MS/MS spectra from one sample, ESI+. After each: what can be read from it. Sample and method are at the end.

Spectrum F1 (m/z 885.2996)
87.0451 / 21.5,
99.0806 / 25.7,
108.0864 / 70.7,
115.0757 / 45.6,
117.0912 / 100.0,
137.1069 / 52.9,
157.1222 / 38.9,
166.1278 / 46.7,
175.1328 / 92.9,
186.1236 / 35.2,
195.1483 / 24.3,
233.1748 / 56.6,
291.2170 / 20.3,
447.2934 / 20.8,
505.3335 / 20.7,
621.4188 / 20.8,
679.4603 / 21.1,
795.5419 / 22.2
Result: Fragments with one fitting formula: 137.1069 C8H13N2+, 87.0451 C4H7O2+. tR 10.8 min.

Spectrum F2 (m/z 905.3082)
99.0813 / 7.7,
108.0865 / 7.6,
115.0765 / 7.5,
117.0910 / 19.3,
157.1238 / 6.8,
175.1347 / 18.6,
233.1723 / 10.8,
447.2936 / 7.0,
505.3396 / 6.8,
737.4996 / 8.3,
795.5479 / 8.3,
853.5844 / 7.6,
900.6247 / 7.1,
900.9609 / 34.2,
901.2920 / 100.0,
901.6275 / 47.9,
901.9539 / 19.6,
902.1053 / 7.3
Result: Fragments with one fitting formula: 115.0765 C6H11O2+, 99.0813 C6H11O+. tR 11.2 min.

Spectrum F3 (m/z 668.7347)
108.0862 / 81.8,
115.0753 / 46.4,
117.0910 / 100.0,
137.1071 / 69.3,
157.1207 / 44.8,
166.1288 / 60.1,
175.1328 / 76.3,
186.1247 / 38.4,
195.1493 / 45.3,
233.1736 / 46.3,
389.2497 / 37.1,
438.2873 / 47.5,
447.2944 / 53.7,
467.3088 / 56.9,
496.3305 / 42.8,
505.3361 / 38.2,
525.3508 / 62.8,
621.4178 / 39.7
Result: Fragments with one fitting formula: 137.1071 C8H13N2+. tR 10.9 min.

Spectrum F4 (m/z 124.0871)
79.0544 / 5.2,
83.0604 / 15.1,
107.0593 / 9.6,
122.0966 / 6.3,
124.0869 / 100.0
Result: Composition C6H10N3+; not identified further. tR 13.2 min.

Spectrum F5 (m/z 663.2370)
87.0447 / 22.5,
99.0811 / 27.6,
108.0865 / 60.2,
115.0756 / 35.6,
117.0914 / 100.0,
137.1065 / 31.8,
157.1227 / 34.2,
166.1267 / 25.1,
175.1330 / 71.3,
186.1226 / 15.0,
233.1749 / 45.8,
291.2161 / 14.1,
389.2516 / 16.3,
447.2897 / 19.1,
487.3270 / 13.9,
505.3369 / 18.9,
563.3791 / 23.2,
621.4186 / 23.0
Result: Fragments with one fitting formula: 99.0811 C6H11O+, 87.0447 C4H7O2+. tR 10.9 min.

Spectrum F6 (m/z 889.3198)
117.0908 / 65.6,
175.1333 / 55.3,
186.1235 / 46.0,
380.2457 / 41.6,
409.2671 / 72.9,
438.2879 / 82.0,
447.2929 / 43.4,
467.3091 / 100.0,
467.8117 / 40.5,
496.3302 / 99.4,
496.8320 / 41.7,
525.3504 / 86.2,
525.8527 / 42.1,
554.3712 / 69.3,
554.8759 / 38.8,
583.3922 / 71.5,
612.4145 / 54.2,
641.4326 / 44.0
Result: Unassigned. tR 11.2 min.

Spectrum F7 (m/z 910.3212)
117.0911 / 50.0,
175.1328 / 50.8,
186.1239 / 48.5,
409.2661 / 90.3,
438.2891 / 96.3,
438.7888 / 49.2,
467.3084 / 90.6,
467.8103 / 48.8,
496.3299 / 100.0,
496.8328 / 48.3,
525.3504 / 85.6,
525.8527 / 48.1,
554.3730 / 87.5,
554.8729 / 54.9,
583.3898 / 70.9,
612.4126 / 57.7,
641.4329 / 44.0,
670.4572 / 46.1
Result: No confident match or formula. tR 12.0 min.

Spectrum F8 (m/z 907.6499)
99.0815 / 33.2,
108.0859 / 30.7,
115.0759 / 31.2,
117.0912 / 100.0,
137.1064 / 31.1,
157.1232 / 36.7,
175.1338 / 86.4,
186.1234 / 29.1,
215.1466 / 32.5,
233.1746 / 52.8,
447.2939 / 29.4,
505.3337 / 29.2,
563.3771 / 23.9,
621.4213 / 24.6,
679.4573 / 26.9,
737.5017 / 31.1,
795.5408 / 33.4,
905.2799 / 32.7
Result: Fragments with one fitting formula: 157.1232 C9H17O2+, 115.0759 C6H11O2+, 99.0815 C6H11O+. tR 11.0 min.

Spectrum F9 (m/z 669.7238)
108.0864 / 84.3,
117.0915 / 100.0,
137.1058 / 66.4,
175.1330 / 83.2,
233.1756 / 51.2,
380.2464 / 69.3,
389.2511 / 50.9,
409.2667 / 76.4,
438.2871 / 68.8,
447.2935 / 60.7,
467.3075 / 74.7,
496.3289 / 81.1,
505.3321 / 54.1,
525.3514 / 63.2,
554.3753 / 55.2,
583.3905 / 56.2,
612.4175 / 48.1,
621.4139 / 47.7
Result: Unknown. tR 11.3 min.

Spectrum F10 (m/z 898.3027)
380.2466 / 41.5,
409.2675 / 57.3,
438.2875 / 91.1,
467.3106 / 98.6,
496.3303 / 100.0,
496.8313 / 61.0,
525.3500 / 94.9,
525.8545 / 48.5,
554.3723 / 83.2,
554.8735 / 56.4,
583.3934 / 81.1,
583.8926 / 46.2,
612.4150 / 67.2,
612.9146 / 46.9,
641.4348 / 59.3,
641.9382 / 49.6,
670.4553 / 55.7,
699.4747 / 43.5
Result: Not annotated. tR 11.8 min.

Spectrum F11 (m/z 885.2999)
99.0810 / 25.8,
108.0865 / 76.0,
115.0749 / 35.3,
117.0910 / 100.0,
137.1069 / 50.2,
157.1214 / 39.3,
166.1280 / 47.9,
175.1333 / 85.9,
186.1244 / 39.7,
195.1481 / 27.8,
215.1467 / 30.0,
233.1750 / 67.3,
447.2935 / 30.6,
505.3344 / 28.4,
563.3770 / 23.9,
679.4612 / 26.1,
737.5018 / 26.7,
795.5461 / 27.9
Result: Fragments with one fitting formula: 137.1069 C8H13N2+, 99.0810 C6H11O+. tR 11.4 min.

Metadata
Source given for the study: food fermentation metagenome
Instrument: maXis
Preparation in this study: Standard ethanol extraction; C18 reversed-phase UHPLC, Bruker maXis Impact QTOF, positive polarity LC-MS/MS.
Method: C18 RP-UHPLC, positive polarity, maXis Impact
Material: kombucha, homemade
Extract: ethanol
Food category: beverage_nondairy_fermented_tea_unflavored
Project: GFOP - Food - Plate18 fermentedLQ
Keywords: Global FoodOmics, GFOP, food, fermented, liquid, beverage
